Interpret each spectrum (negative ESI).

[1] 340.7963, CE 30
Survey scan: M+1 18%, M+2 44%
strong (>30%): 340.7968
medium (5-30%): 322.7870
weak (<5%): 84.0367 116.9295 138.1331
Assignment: Reads as inorganic or metal-containing ion. This scan alone may not settle the call. Elutes at 0.7 min.

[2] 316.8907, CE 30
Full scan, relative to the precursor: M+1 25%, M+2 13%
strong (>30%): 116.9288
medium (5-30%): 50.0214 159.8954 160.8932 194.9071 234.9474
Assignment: Reads as inorganic or metal-containing ion. Elutes at 0.7 min.

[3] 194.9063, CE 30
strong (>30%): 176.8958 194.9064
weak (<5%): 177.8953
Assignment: Reads as inorganic or metal-containing ion. Elutes at 0.7 min.

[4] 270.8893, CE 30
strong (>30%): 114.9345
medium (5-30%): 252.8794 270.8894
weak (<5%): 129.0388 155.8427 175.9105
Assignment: Reads as inorganic or metal-containing ion. Elutes at 0.7 min.

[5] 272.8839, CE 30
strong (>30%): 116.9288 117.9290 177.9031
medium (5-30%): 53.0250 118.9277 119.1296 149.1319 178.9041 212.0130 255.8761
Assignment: Reads as inorganic or metal-containing ion. Elutes at 0.7 min.

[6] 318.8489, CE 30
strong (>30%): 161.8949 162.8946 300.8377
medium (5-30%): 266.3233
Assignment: Reads as inorganic or metal-containing ion. Elutes at 0.7 min.

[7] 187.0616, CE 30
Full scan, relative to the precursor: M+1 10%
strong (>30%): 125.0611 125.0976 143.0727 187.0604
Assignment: Likely formula C8H12O5 ([M-H]-, ion C8H11O5-). This scan alone may not settle the call. Elutes at 0.7 min.
Peak assignments: 187.0604 = C8H11O5- precursor; 143.0727 = C7H11O3-; 125.0611 = C7H9O2-
Candidates for C8H12O5 [M-H]-, with the chance of each: CC1(C)OC2C(=O)OC(CO)C2O1, p=25%; CC1(C)OCC2OC(=O)C(O)C2O1, p=7%; CC1(C)OC2COC(=O)C(O)C2O1, p=7%; other, p=61%

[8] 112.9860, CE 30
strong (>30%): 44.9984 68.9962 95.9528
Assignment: Composition C2F3O2-; not identified further. The spectrum may be mixed. Elutes at 0.7 min.

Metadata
Acquired on: Thermo Orbitrap Exploris 120
Preparation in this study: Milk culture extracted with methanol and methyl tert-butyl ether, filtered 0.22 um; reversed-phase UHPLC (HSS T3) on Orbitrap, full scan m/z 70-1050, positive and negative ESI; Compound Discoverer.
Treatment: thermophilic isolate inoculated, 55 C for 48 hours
Strain: isolate GR1
Method: negative ion mode
Material: sterilized milk culture
Group: thermophile
Dataset: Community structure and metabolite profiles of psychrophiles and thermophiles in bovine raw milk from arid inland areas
